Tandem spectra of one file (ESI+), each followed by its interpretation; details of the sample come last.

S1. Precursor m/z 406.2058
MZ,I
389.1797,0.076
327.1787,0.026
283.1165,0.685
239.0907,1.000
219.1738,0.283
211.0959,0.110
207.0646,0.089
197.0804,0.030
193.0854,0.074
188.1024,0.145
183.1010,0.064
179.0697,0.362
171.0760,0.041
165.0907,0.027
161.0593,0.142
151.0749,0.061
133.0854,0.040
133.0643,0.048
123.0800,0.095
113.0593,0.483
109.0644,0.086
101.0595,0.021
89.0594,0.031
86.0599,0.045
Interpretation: Low-mass fragments fit 123.0800 C8H11O+, 113.0593 C6H9O2+, 109.0644 C7H9O+. Eluted at 176 s.

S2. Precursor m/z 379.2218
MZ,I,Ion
379.2218,1.000,precursor
256.1257,0.049,
228.1308,0.042,
227.1273,0.023,
220.0963,0.018,
188.0701,0.862,C11H10NO2+
184.1044,0.019,
174.1483,0.051,C9H20NO2+
160.0389,0.101,C9H6NO2+
149.0229,0.040,C8H5O3+
148.0389,0.073,C8H6NO2+
130.0284,0.022,
116.1066,0.055,C6H14NO+
113.0594,0.035,C6H9O2+
98.0961,0.031,
86.0963,0.017,
81.0698,0.026,
Interpretation: Ion formula probably C20H31N2O5+. Eluted at 179 s.
Structure candidates for C20H30N2O5 [M+H]+, most likely first: 0.15 CCN(CC)C(=O)c1cc2c(c(OC)c1CO)CN(C(=O)OC(C)(C)C)C2 | 0.08 CCN(CC)C(=O)c1cccc(CNCC(=O)OC(C)(C)C)c1C(=O)OC | 0.77 none of these

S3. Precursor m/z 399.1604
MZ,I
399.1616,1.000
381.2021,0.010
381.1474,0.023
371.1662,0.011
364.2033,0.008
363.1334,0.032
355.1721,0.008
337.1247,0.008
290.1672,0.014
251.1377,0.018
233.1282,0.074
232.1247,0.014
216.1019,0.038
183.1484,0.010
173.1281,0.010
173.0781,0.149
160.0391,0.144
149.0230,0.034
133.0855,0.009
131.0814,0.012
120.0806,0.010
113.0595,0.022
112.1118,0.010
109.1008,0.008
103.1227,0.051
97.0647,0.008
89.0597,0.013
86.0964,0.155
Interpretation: Low-mass fragments fit 173.1281 C8H17N2O2+, 133.0855 C6H13O3+, 131.0814 C5H11N2O2+, 120.0806 C8H10N+, 113.0595 C6H9O2+, 112.1118 C7H14N+, 109.1008 C8H13+, 103.1227 C5H15N2+, 89.0597 C4H9O2+, 86.0964 C5H12N+. Often a marker: 86.0964 (leucine or isoleucine immonium); isomers are possible. Ranked ion formulas (unconfirmed): C15H23N6O7+, score 0.40. Eluted at 148 s.

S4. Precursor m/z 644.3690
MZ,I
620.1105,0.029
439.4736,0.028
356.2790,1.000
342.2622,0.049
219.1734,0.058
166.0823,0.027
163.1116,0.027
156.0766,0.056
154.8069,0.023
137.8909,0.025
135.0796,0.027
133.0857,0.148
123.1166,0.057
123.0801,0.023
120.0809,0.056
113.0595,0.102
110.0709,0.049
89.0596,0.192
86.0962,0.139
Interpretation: Low-mass fragments fit 133.0857 C6H13O3+, 123.1166 C9H15+, 120.0809 C8H10N+, 113.0595 C6H9O2+, 89.0596 C4H9O2+, 86.0962 C5H12N+. Often a marker: 89.0596 (polyethylene glycol unit); isomers are possible. Eluted at 178 s.

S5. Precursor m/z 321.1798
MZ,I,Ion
321.1801,1.000,precursor
304.1469,0.095,
303.0916,0.053,
294.0794,0.048,
289.1049,0.037,
286.1361,0.041,
276.1514,0.046,
216.0945,0.250,
215.0905,0.108,
198.1202,0.039,
198.0834,0.087,
188.0700,0.680,C11H10NO2+
187.0748,0.035,C12H11O2+
186.0833,0.030,
170.0888,0.111,
169.0857,0.067,C9H13O3+
160.0390,0.074,C9H6NO2+
151.0954,0.031,C6H15O4+
148.0387,0.060,C8H6NO2+
143.0702,0.042,C7H11O3+
126.0627,0.154,
125.0593,0.175,C7H9O2+
116.1067,0.099,C6H14NO+
114.0628,0.058,
113.0594,0.323,C6H9O2+
99.0439,0.053,C5H7O2+
97.0647,0.039,C6H9O+
89.0595,0.057,
Interpretation: Ion formula probably C17H25N2O4+. Eluted at 160 s.

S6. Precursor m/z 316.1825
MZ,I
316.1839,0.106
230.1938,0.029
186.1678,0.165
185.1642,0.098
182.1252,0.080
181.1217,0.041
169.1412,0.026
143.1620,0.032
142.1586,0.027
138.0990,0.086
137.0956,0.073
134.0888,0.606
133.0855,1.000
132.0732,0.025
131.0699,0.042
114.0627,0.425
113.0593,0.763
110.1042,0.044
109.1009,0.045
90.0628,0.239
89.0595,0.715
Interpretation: Low-mass fragments fit 133.0855 C6H13O3+, 113.0593 C6H9O2+, 89.0595 C4H9O2+. Often a marker: 133.0855 (polyethylene glycol unit), 89.0595 (polyethylene glycol unit); isomers are possible. Eluted at 166 s.

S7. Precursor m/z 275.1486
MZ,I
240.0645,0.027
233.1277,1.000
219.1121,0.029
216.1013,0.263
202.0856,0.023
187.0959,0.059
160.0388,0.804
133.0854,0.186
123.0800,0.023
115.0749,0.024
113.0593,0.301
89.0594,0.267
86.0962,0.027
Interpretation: Ion formula probably C13H23O6+. A better scan would help confirm this. Much of the strong signal is not assigned to this ion. Eluted at 176 s.

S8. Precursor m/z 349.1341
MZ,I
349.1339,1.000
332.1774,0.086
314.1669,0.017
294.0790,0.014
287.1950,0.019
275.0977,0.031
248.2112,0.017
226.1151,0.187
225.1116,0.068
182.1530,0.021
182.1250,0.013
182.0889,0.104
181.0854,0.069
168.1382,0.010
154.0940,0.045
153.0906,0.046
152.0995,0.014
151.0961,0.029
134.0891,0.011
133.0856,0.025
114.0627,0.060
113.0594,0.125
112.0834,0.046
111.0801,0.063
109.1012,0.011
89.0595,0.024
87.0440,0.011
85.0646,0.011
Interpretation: Low-mass fragments fit 168.1382 C10H18NO+, 151.0961 C6H15O4+, 133.0856 C6H13O3+, 113.0594 C6H9O2+, 111.0801 C7H11O+, 109.1012 C8H13+, 89.0595 C4H9O2+, 87.0440 C4H7O2+, 85.0646 C5H9O+. Ranked ion formulas (unconfirmed): C12H21N4O8+, score 0.09. Eluted at 172 s.

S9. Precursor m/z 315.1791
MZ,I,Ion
229.1904,0.025,
212.1638,0.020,
185.1641,0.222,
142.1586,0.045,
133.0854,0.178,C6H13O3+
131.0698,0.047,C6H11O3+
113.0593,1.000,C6H9O2+
89.0594,0.108,C4H9O2+
Interpretation: Ion formula probably C16H27O6+. Eluted at 167 s.

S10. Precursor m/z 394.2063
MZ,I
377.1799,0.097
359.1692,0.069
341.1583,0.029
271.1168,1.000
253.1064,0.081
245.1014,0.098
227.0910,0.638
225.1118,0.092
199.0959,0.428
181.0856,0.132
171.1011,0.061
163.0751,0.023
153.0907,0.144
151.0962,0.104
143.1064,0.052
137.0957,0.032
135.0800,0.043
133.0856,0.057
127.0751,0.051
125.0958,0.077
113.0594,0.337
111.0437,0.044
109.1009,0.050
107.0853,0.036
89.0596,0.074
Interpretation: Low-mass fragments fit 171.1011 C9H15O3+, 151.0962 C6H15O4+, 143.1064 C8H15O2+, 133.0856 C6H13O3+, 127.0751 C7H11O2+, 125.0958 C8H13O+, 113.0594 C6H9O2+, 89.0596 C4H9O2+. Eluted at 144 s.

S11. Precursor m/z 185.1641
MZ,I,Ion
185.1644,1.000,precursor
168.1379,0.096,C10H18NO+
167.1069,0.023,
162.0069,0.028,
139.1111,0.046,C9H15O+
129.0544,0.035,
126.0907,0.014,C7H12NO+
125.0958,0.014,C8H13O+
125.0593,0.028,
123.1166,0.020,C9H15+
121.1008,0.047,C9H13+
116.9716,0.017,
114.9559,0.020,
113.0594,0.131,
112.1118,0.048,C7H14N+
112.0754,0.026,C6H10NO+
111.0799,0.017,C7H11O+
107.0854,0.022,C8H11+
102.9700,0.019,
99.0802,0.021,C6H11O+
97.0647,0.044,C6H9O+
95.0853,0.015,C7H11+
95.0489,0.068,C6H7O+
93.0695,0.020,C7H9+
84.9596,0.083,
83.0855,0.035,C6H11+
83.0492,0.021,C5H7O+
81.0698,0.016,C6H9+
Interpretation: Composition C10H21N2O+; not identified further. A better scan would help confirm this. Eluted at 178 s.

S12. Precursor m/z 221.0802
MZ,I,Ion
221.0803,0.981,precursor
193.0489,1.000,C10H9O4+
149.0229,0.913,C8H5O3+
Interpretation: C12H13O4+; most likely C12H12O4 as [M+H]+. No structure assigned. Likely class: Benzene and substituted derivatives. Eluted at 173 s.

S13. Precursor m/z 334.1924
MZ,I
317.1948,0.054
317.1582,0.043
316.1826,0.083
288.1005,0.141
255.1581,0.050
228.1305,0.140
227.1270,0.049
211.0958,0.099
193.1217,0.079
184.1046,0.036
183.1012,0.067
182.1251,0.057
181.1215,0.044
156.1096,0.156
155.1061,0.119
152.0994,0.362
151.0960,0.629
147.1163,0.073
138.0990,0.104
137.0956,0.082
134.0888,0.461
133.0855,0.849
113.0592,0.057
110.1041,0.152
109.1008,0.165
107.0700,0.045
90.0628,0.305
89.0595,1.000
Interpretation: Ion formula probably C16H29O7+. What was isolated is the M+1 isotope of that ion. Eluted at 165 s.

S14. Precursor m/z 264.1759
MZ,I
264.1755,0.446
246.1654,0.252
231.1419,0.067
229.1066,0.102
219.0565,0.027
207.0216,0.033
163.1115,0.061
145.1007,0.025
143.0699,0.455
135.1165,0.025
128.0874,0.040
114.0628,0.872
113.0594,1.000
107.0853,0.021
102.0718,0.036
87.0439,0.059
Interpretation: Neutral losses: H2O to 246.1654. Low-mass fragments fit 87.0439 C4H7O2+. Eluted at 146 s.

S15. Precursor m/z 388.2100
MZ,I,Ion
388.2108,1.000,precursor
325.1620,0.014,
267.1366,0.028,C18H19O2+
263.1644,0.015,
241.1226,0.019,
220.1770,0.014,
219.1739,0.086,C15H23O+
191.1062,0.021,
189.0751,0.135,C8H13O5+
155.1062,0.033,C9H15O2+
143.0698,0.067,C7H11O3+
137.0956,0.028,C9H13O+
135.0800,0.670,C9H11O+
125.0593,0.014,
113.0594,0.066,C6H9O2+
109.1009,0.043,C8H13+
107.0488,0.077,C7H7O+
104.0703,0.172,C4H10NO2+
Interpretation: Ion formula probably C22H30NO5+. Eluted at 177 s.
Structure candidates for C22H26O5 [M+NH4]+, most likely first: 0.14 CC(C)(c1ccc(OCC2CO2)cc1)c1ccc(OCC2CO2)c(CO)c1 | 0.86 none of these

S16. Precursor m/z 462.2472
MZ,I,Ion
462.2471,1.000,precursor
209.1166,0.255,C12H17O3+
191.1060,0.049,C12H15O2+
173.0955,0.039,C12H13O+
161.0955,0.014,
135.0799,0.537,C9H11O+
107.0488,0.039,C7H7O+
104.0703,0.198,C4H10NO2+
Interpretation: Ion formula probably C25H36NO7+. Likely class: Benzene and substituted derivatives. Eluted at 168 s.

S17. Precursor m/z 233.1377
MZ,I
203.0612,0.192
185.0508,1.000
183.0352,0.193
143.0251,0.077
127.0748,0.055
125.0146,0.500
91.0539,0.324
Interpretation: Composition C11H21O5+; not identified further. A better scan would help confirm this. Eluted at 152 s.

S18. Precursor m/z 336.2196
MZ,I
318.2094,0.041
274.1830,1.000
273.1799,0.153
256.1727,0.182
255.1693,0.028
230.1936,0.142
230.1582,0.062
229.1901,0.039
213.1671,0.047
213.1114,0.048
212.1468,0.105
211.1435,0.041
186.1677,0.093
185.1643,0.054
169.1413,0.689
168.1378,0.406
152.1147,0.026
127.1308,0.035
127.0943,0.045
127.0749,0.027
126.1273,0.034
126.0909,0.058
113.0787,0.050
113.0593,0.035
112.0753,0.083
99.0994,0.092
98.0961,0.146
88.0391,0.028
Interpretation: Ion formula probably C15H31N2O6+. What was isolated is the M+1 isotope of that ion. Eluted at 161 s.

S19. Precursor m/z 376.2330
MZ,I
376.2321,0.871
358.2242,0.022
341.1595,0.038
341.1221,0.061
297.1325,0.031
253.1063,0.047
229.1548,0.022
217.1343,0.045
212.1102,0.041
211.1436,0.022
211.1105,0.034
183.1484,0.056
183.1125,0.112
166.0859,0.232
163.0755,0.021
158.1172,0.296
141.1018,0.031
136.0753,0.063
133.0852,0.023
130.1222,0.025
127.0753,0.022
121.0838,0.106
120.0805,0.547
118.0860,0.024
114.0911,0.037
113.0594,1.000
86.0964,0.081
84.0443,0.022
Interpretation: Low-mass fragments fit 158.1172 C8H16NO2+, 136.0753 C8H10NO+, 120.0805 C8H10N+, 113.0594 C6H9O2+, 86.0964 C5H12N+. Often a marker: 120.0805 (phenylalanine immonium); isomers are possible. Eluted at 146 s.

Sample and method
Organism: Homo sapiens
MS platform: Q Exactive
This injection: material: tooth powder; extract: methanol-water (1:1); clinical group: no disease reported; method: C18 reverse phase, ESI positive, Q Exactive
Dataset: phase2 1000 teeth
